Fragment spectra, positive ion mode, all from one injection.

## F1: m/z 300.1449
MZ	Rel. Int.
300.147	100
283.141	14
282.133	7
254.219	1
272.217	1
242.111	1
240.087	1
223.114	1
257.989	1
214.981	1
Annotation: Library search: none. Candidate ion formulas, none certain: C14H22NO6+, score 0.72. Top candidate: [M+H]+ of C14H21NO6. Assuming C14H22NO6+: assigned ions: 282.133 C14H20NO5+, 240.087 C11H14NO5+. Losses from the precursor: H2O to 282.133. Retention 11.8 min.

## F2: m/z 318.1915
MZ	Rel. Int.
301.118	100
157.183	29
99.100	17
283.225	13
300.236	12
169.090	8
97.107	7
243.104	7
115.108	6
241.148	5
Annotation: The ion is C15H28NO6+. This scan alone may not settle the call. Much of the strong signal is not assigned to this ion. Retention 9.2 min.

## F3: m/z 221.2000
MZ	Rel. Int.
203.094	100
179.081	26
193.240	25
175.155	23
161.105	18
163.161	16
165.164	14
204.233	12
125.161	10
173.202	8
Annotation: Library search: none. No confident formula. Low-mass fragments fit 173.202 C10H25N2+, 165.164 C12H21+. Retention 8.7 min.

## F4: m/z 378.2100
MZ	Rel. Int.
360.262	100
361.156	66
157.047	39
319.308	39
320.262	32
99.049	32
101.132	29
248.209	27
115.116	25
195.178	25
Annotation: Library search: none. No confident formula. Low-mass fragments fit 101.132 C7H17+. Retention 9.2 min.

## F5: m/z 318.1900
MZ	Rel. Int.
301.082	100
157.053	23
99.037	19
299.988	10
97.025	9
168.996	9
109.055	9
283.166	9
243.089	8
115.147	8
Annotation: The ion is C15H28NO6+. This scan alone may not settle the call. Much of the strong signal is not assigned to this ion. Retention 10.6 min.

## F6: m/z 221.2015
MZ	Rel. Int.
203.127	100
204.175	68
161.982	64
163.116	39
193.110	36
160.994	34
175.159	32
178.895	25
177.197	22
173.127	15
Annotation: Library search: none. No confident formula. Losses from the precursor: NH3 to 204.175, C2H6O to 175.159. Retention 26.6 min.

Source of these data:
Instrument: LTQ Velos ETD
Run type: blank
Method: LC-MS/MS lipidomics, positive mode
Data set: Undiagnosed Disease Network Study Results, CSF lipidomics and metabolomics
